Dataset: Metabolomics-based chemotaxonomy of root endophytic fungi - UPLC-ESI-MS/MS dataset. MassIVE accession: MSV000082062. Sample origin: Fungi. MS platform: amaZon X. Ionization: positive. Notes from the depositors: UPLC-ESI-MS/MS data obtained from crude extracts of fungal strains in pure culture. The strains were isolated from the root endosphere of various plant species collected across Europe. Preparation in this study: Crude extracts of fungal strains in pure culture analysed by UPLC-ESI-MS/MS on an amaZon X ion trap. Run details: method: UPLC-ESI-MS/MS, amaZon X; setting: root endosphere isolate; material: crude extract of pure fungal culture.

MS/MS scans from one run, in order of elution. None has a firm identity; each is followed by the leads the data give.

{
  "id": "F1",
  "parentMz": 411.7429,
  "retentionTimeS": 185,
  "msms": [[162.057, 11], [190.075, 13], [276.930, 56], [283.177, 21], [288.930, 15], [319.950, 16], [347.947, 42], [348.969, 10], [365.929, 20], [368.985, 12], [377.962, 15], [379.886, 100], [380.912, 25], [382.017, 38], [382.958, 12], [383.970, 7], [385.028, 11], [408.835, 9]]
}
Likely inorganic or metal-containing ion. (p = 0.65)

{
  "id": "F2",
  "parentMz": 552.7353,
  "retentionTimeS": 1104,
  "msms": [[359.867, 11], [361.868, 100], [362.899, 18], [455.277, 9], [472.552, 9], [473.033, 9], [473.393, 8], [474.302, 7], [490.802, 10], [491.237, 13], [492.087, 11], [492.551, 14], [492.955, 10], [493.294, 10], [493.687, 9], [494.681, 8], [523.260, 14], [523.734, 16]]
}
Likely inorganic or metal-containing ion. (p = 0.65)
